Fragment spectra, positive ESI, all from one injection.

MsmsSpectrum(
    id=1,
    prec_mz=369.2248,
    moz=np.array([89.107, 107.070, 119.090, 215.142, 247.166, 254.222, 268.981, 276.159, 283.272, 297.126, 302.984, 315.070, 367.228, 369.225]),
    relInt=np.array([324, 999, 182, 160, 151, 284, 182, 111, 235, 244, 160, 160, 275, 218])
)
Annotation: Small ions: 107.070 C4H11O3+, 89.107 C4H13N2+. Formula: undetermined. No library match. Eluted at 6.3 min.

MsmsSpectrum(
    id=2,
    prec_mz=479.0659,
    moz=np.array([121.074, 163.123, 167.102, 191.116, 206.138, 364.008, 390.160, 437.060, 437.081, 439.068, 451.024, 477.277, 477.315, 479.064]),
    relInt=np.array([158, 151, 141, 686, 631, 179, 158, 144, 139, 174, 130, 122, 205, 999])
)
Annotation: Likely CCN(CC)c1ccc(N=Nc2c(Br)cc([N+](=O)[O-])cc2[N+](=O)[O-])c(NC(C)=O)c1 (C18H19BrN6O5, [M+H]+). Eluted at 6.7 min.

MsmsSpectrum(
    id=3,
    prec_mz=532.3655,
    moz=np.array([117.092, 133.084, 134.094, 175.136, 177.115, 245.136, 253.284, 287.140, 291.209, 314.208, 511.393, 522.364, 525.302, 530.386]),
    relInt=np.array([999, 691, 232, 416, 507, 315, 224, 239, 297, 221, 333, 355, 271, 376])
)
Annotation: Small ions: 117.092 C6H13O2+. Formula: undetermined. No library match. Eluted at 8.1 min.

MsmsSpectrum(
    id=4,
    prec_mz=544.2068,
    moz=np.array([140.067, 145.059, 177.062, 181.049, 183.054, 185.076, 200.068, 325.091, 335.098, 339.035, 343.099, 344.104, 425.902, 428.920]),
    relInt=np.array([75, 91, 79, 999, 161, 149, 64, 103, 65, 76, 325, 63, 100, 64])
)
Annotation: Ion C24H34NO13+, likely [M+NH4]+ of C24H30O13; structure open. A better scan would help confirm this. Confidence 0.85. Eluted at 3.4 min.
Candidates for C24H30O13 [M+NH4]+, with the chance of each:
COc1cc(C(=O)OCC2OC(Oc3cc(OC)c(OC)c(OC)c3)C(O)C(O)C2O)cc(OC)c1O, p=16%
other, p=84%
Fragment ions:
181.049: C9H9O4+
325.091: C15H17O8+
335.098: C13H19O10+
339.035: C14H11O10+

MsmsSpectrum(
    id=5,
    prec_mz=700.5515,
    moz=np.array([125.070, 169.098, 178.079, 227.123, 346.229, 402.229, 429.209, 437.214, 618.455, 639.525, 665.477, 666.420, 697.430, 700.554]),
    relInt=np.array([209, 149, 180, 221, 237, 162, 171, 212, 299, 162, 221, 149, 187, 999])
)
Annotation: Ion formula probably C36H78NO11+. A better scan would help confirm this. Much of the strong signal is not assigned to this ion. Eluted at 7.7 min.

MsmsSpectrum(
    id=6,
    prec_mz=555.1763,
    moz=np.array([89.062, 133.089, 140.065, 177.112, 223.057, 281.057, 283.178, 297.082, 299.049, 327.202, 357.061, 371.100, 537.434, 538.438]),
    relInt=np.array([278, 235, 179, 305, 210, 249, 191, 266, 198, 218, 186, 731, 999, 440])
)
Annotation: Ion formula probably C20H35N4O10S2+. The call may need more than this one scan. Confidence 0.53. Eluted at 7.5 min.
Fragment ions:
133.089: C9H11N+•
357.061: C10H17N2O10S+ loss of C10H18N2S

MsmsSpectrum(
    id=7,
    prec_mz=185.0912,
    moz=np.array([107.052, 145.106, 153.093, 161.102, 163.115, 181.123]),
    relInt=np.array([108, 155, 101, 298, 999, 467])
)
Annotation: Ion formula probably C8H13N2O3+. Much of the strong signal is not assigned to this ion. Eluted at 3.6 min.

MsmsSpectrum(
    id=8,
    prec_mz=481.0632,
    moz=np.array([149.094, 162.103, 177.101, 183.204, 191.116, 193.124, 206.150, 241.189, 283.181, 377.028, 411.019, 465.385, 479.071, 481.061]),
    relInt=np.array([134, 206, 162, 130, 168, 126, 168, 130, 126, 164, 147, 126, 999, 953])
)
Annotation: Ion formula probably C18H20BrN6O5+. The selected precursor is its M+2 isotope peak. Confidence 0.50. Eluted at 6.7 min.

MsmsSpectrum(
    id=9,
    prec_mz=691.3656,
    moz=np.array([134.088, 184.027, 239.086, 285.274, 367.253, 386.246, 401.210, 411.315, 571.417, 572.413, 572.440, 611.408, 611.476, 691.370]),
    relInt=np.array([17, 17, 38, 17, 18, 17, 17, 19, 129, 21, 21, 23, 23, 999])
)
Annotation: Mass differences fit SO3 to 611.408. Formula: undetermined. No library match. Eluted at 6.9 min.

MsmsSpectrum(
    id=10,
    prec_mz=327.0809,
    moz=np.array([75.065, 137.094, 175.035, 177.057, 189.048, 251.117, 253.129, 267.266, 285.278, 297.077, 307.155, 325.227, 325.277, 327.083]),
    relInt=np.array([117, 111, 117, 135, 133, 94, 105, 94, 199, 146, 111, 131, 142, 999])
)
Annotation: Ion formula probably C16H16NaO6+. A better scan would help confirm this. Eluted at 2.8 min.

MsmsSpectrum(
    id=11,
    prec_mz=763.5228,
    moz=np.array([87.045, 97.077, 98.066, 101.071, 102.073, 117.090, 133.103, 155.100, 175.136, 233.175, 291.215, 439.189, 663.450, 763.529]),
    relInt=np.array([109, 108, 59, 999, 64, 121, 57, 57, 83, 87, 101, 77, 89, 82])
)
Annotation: Small ions: 101.071 C4H9N2O+, 97.077 C5H9N2+, 87.045 C4H7O2+. Formula: undetermined. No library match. Eluted at 9.8 min.

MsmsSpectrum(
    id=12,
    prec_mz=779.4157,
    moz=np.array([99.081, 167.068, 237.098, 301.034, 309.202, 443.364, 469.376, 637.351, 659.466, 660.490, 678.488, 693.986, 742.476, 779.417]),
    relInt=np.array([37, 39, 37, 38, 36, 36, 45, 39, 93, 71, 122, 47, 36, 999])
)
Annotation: Small ions: 99.081 C6H11O+. Formula: undetermined. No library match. Eluted at 7.0 min.

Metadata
Source: Homo sapiens
Acquired on: maXis
Preparation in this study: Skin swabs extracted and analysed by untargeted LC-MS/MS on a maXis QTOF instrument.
Sample: material: skin swab; clinical group: healthy
Project: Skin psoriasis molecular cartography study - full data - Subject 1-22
